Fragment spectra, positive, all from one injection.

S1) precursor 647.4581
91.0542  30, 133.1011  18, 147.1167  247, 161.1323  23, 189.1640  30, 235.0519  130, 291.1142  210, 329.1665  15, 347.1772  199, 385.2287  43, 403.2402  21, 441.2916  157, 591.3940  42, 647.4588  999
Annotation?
Tentatively Irgafos 168, CC(C)(C)c1ccc(OP(Oc2ccc(C(C)(C)C)cc2C(C)(C)C)Oc2ccc(C(C)(C)C)cc2C(C)(C)C)c(C(C)(C)C)c1 (C42H63O3P, [M+H]+). Class: Benzene and substituted derivatives. Confidence 0.62. Retention time: 7.6 min.
Candidates for C42H63O3P [M+H]+, with the chance of each: Irgafos 168, CC(C)(C)c1ccc(OP(Oc2ccc(C(C)(C)C)cc2C(C)(C)C)Oc2ccc(C(C)(C)C)cc2C(C)(C)C)c(C(C)(C)C)c1, p=62%; tris(3,5-ditert-butylphenyl) phosphite, CC(C)(C)c1cc(OP(Oc2cc(C(C)(C)C)cc(C(C)(C)C)c2)Oc2cc(C(C)(C)C)cc(C(C)(C)C)c2)cc(C(C)(C)C)c1, p=4%; none of these, p=34%
Peaks: 647.4588 precursor; 591.3940 C38H56O3P+ (C4H8 lost); 403.2402 C24H36O3P+; 291.1142 C16H20O3P+; 235.0519 C12H12O3P+; 189.1640 C14H21+; 161.1323 C12H17+; 147.1167 C11H15+; 133.1011 C10H13+; 91.0542 C7H7+

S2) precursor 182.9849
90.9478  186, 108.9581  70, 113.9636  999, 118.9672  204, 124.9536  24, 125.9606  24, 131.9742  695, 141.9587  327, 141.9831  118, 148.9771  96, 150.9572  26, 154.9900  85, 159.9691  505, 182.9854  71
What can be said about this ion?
Likely inorganic or metal-containing ion. Confidence 0.80. Retention time: 7.6 min.

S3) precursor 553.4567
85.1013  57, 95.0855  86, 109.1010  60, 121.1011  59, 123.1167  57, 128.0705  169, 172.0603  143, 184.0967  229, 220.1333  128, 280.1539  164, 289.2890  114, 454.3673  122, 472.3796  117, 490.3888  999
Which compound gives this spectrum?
Likely formula C32H57NO5 ([M+NH4]+, ion C32H61N2O5+). Confidence 0.71. Retention time: 7.6 min.
Peaks: 490.3888 C30H52NO4+ (C2H9NO lost); 472.3796 C30H50NO3+ (C2H11NO2 lost); 454.3673 C30H48NO2+ (C2H13NO3 lost); 289.2890 C21H37+; 280.1539 C15H22NO4+; 220.1333 C13H18NO2+; 184.0967 C9H14NO3+; 172.0603 C7H10NO4+; 128.0705 C6H10NO2+; 123.1167 C9H15+; 121.1011 C9H13+; 109.1010 C8H13+; 95.0855 C7H11+; 85.1013 C6H13+

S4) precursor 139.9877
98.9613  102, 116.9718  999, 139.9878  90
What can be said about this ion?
Likely inorganic or metal-containing ion. A better scan would help confirm this. Confidence 0.78. Retention time: 7.7 min.

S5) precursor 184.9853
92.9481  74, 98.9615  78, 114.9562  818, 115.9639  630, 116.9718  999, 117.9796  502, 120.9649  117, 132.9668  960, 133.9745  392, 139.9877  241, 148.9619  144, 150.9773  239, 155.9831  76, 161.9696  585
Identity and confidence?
Likely inorganic or metal-containing ion. Confidence 0.80. Retention time: 7.8 min.

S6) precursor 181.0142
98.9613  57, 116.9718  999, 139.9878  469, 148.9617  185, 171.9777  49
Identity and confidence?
Likely inorganic or metal-containing ion. Confidence 0.80. Retention time: 7.8 min.

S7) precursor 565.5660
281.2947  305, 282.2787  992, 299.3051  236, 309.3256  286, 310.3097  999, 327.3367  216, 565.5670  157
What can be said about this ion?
[M+H]+ of C36H72N2O2; probably N-[2-(hexadecanoylamino)ethyl]octadecanamide, CCCCCCCCCCCCCCCCCC(=O)NCCNC(=O)CCCCCCCCCCCCCCC or a near isomer. Class: Fatty Acyls. Confidence 0.73. Retention time: 7.9 min.
Candidates for C36H72N2O2 [M+H]+, with the chance of each: N-[2-(hexadecanoylamino)ethyl]octadecanamide, CCCCCCCCCCCCCCCCCC(=O)NCCNC(=O)CCCCCCCCCCCCCCC, p=73%; none of these, p=27%
Peaks: 565.5670 precursor; 327.3367 C20H43N2O+; 310.3097 C20H40NO+; 309.3256 C20H41N2+; 299.3051 C18H39N2O+; 282.2787 C18H36NO+; 281.2947 C18H37N2+

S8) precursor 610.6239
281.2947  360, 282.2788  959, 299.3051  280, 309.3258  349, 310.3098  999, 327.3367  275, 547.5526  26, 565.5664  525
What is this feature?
Losses from the precursor: C2H7N to 565.5664. Tentative formulas, best first: C38H80N3O2+ 0.70. Top candidate: [M+H]+ of C38H79N3O2. If C38H80N3O2+: main product ions: 565.5664 C36H73N2O2+, 327.3367 C20H43N2O+, 310.3098 C20H40NO+, 309.3258 C20H41N2+, 299.3051 C18H39N2O+, 282.2788 C18H36NO+, 281.2947 C18H37N2+. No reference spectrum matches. Retention time: 8.0 min.

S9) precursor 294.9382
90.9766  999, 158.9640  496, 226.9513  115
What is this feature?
Likely inorganic or metal-containing ion. Confidence 0.80. Retention time: 8.0 min.

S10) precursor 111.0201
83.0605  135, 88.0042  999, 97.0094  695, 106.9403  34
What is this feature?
Tentative composition C2H8O3P+. A better scan would help confirm this. Some main peaks are unassigned, so the spectrum may be mixed. Retention time: 8.0 min.

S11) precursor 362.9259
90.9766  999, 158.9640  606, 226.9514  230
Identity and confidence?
Likely inorganic or metal-containing ion. Confidence 0.80. Retention time: 8.0 min.

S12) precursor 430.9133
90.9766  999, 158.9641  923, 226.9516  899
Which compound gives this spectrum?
Probably not a sample metabolite as such: salt cluster ion, C6H6O12Na7+. Confidence 0.84. Retention time: 8.1 min.

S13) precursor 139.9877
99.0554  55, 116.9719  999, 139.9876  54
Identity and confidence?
Likely inorganic or metal-containing ion. A better scan would help confirm this. Confidence 0.78. Retention time: 8.1 min.

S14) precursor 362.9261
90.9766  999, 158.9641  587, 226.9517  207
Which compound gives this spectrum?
Likely inorganic or metal-containing ion. Confidence 0.80. Retention time: 8.2 min.

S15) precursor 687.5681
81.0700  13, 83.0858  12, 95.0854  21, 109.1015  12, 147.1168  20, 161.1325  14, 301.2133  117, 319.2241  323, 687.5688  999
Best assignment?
Likely formula C45H76O3 ([M+Na]+, ion C45H76NaO3+). Class: Steroids and steroid derivatives. Confidence 0.73. Retention time: 8.3 min.
Peaks: 687.5688 precursor; 319.2241 C18H32NaO3+; 301.2133 C18H30NaO2+; 161.1325 C12H17+; 147.1168 C11H15+; 95.0854 C7H11+; 81.0700 C6H9+

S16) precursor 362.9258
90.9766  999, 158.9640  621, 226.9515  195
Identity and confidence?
Likely inorganic or metal-containing ion. Confidence 0.80. Retention time: 8.3 min.

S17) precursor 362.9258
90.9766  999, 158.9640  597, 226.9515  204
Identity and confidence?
Likely inorganic or metal-containing ion. Confidence 0.80. Retention time: 8.4 min.

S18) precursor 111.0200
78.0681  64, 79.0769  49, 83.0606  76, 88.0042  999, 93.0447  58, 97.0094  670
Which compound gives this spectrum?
Tentative composition C2H8O3P+. A better scan would help confirm this. Retention time: 8.4 min.

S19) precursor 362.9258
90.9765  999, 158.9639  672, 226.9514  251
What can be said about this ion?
Likely inorganic or metal-containing ion. Confidence 0.80. Retention time: 8.5 min.

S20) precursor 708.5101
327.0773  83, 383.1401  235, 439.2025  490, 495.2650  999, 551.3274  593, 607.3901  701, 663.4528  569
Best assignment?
Tentative composition C45H71ClNO3+. A better scan would help confirm this. Confidence 0.75. Retention time: 8.6 min.
Peaks: 663.4528 C43H64ClO3+ (C2H7N lost); 607.3901 C39H56ClO3+ (C6H15N lost); 551.3274 C35H48ClO3+ (C10H23N lost); 495.2650 C31H40ClO3+; 439.2025 C27H32ClO3+; 383.1401 C23H24ClO3+; 327.0773 C19H16ClO3+

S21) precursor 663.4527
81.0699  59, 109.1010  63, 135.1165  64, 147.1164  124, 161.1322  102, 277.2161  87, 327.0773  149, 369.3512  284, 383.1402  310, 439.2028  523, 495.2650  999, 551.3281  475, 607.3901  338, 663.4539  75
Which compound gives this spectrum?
[M+H]+ of C42H63O4P, probably Tris(2,4-di-tert-butylphenyl)phosphate, CC(C)(C)c1ccc(OP(=O)(Oc2ccc(C(C)(C)C)cc2C(C)(C)C)Oc2ccc(C(C)(C)C)cc2C(C)(C)C)c(C(C)(C)C)c1. Confidence 0.74. Retention time: 8.7 min.
Candidates for C42H63O4P [M+H]+, with the chance of each: Tris(2,4-di-tert-butylphenyl)phosphate, CC(C)(C)c1ccc(OP(=O)(Oc2ccc(C(C)(C)C)cc2C(C)(C)C)Oc2ccc(C(C)(C)C)cc2C(C)(C)C)c(C(C)(C)C)c1, p=74%; tris(3,5-ditert-butylphenyl) phosphate, CC(C)(C)c1cc(OP(=O)(Oc2cc(C(C)(C)C)cc(C(C)(C)C)c2)Oc2cc(C(C)(C)C)cc(C(C)(C)C)c2)cc(C(C)(C)C)c1, p=4%; none of these, p=22%
Peaks: 663.4539 precursor; 607.3901 C38H56O4P+ (C4H8 lost); 551.3281 C34H48O4P+ (C8H16 lost); 495.2650 C30H40O4P+ (C12H24 lost); 439.2028 C26H32O4P+; 383.1402 C22H24O4P+; 369.3512 C27H45+; 327.0773 C18H16O4P+; 161.1322 C12H17+; 147.1164 C11H15+; 135.1165 C10H15+; 109.1010 C8H13+; 81.0699 C6H9+

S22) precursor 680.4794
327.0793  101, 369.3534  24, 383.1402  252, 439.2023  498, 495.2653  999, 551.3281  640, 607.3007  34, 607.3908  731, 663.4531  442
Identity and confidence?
[M+NH4]+ of C42H63O4P, probably Tris(2,4-di-tert-butylphenyl)phosphate, CC(C)(C)c1ccc(OP(=O)(Oc2ccc(C(C)(C)C)cc2C(C)(C)C)Oc2ccc(C(C)(C)C)cc2C(C)(C)C)c(C(C)(C)C)c1. Class: Organic phosphoric acids and derivatives. Confidence 0.84. Retention time: 8.7 min.
Candidates for C42H63O4P [M+NH4]+, with the chance of each: Tris(2,4-di-tert-butylphenyl)phosphate, CC(C)(C)c1ccc(OP(=O)(Oc2ccc(C(C)(C)C)cc2C(C)(C)C)Oc2ccc(C(C)(C)C)cc2C(C)(C)C)c(C(C)(C)C)c1, p=84%; none of these, p=16%
Peaks: 663.4531 C42H64O4P+ (NH3 lost); 607.3908 C38H56O4P+ (C4H11N lost); 551.3281 C34H48O4P+ (C8H19N lost); 495.2653 C30H40O4P+ (C12H27N lost); 439.2023 C26H32O4P+; 383.1402 C22H24O4P+

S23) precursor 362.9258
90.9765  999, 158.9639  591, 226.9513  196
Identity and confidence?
Likely inorganic or metal-containing ion. Confidence 0.80. Retention time: 8.7 min.

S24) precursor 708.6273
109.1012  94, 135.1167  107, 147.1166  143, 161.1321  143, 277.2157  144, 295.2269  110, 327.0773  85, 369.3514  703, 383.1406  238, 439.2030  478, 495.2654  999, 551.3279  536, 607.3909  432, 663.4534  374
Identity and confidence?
Likely formula C47H78O3 ([M+NH4]+, ion C47H82NO3+). Some main peaks are unassigned, so the spectrum may be mixed. Retention time: 8.7 min.

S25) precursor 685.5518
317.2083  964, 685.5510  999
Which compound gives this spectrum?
Tentatively CCCCCCc1ccc(CCCCCCCC(=O)OC2CCC3(C)C(=CCC4C3CCC3(C)C(C(C)CCCC(C)C)CCC43)C2)o1 or a related isomer (C45H74O3, [M+Na]+). Class: Steroids and steroid derivatives. Another ion of the same compound would help confirm this. Confidence 0.51. Retention time: 8.7 min.
Peaks: 685.5510 precursor; 317.2083 C18H30NaO3+

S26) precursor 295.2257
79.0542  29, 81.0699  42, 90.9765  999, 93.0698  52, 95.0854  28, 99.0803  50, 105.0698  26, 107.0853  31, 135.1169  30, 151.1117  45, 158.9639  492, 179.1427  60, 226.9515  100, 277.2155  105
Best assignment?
Likely formula C18H30O3 ([M+H]+, ion C18H31O3+). Some main peaks are unassigned, so the spectrum may be mixed. Retention time: 8.7 min.

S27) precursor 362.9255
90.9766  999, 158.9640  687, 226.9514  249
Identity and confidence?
Likely inorganic or metal-containing ion. Confidence 0.80. Retention time: 8.8 min.

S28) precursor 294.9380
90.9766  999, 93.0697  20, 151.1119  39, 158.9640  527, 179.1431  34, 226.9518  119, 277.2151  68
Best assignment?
Likely inorganic or metal-containing ion. Confidence 0.80. Retention time: 8.8 min.

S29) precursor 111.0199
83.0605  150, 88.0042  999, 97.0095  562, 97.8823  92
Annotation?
Ion formula C2H8O3P+; adduct and structure open. A better scan would help confirm this. Retention time: 8.8 min.

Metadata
Sample origin: Homo sapiens
MS platform: Q Exactive
Clinical group: no disease reported
Material: tooth powder
Method: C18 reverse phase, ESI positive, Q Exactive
Extract: methanol-water (1:1)
Data set: phase2 1000 teeth
